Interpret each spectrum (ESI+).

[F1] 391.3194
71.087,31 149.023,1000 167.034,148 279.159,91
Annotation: Best ion formula, uncertain: C25H43O3+. This spectrum alone may not be enough to confirm it. Elutes at 699 s.

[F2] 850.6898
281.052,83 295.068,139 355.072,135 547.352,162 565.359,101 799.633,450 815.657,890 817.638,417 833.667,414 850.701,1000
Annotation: Neutral losses: NH3 to 833.667, H2O + NH3 to 815.657. No formula scored well. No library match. Elutes at 602 s.

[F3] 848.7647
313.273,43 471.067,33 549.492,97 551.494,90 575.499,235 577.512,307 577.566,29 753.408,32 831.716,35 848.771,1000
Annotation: The ion is C53H102NO6+. A better scan would help confirm this. Elutes at 628 s.

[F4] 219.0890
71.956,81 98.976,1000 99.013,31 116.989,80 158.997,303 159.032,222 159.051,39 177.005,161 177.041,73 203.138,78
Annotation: Likely metal adduct ion. Estimated probability 0.71. Elutes at 403 s.

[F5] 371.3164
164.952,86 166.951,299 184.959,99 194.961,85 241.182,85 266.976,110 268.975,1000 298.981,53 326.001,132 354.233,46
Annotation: Best ion formula, uncertain: C22H43O4+. This spectrum alone may not be enough to confirm it. Some main peaks are unassigned, so the spectrum may be mixed. Elutes at 506 s.

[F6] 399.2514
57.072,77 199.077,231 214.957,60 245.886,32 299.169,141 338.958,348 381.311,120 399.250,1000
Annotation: Best ion formula, uncertain: C18H40O7P+. Elutes at 405 s.

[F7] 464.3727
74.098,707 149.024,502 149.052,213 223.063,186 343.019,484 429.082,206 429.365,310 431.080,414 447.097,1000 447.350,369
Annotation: Neutral losses: NH3 to 447.350. No formula scored well. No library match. Elutes at 367 s.

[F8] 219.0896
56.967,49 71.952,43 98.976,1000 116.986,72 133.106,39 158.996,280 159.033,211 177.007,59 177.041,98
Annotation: Likely metal adduct ion. Estimated probability 0.71. Elutes at 505 s.

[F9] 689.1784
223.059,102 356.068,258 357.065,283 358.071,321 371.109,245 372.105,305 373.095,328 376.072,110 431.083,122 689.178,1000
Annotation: Ranked ion formulas (unconfirmed): C31H33N2O16+ (score 0.11, explains 97%). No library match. Elutes at 371 s.

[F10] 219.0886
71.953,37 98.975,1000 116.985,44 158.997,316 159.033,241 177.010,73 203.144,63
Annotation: Likely metal adduct ion. Estimated probability 0.71. Elutes at 433 s.

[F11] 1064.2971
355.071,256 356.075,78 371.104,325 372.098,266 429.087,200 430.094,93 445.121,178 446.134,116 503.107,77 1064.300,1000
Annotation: Likely siloxane background ion. Estimated probability 0.95. Elutes at 630 s.

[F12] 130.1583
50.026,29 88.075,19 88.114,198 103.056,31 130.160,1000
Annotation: The ion is C8H20N+. Elutes at 398 s.

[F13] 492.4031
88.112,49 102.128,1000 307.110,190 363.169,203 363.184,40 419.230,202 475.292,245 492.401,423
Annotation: Small ions: 102.128 C6H16N+. Ranked ion formulas (unconfirmed): C30H54NO4+ (score 0.36, explains 39%). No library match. Elutes at 362 s.

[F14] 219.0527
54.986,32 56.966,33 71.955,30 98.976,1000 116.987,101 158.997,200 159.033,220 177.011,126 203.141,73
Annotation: Likely metal adduct ion. Estimated probability 0.60. Elutes at 415 s.

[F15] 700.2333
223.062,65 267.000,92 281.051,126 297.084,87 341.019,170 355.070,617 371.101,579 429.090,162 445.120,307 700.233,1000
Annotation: No formula scored well. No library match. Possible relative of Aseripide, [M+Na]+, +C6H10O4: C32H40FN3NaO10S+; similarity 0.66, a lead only. Elutes at 413 s.

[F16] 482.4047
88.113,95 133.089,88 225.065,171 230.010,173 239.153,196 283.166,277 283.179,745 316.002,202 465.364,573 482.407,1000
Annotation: The ion is C25H56NO7+. A better scan would help confirm this. Elutes at 361 s.

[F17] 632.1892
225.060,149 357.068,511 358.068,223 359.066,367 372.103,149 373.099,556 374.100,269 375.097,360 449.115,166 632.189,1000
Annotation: No formula scored well. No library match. Elutes at 239 s.

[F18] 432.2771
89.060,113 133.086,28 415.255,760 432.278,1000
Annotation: Likely Nonaethylene glycol, OCCOCCOCCOCCOCCOCCOCCOCCOCCO or a close isomer (C18H38O10, [M+NH4]+). Likely class: Organooxygen compounds. Estimated probability 0.87. Elutes at 735 s.
Structure candidates for C18H38O10 [M+NH4]+, most likely first: Nonaethylene glycol, OCCOCCOCCOCCOCCOCCOCCOCCOCCO, p=0.43; not listed, p=0.57
Fragment ions: m/z 432.278 C18H42NO10+ precursor; m/z 415.255 C18H39O10+; m/z 89.060 C4H9O2+

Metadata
Species: Homo sapiens
Material: lipid standards
Run type: standard
Project: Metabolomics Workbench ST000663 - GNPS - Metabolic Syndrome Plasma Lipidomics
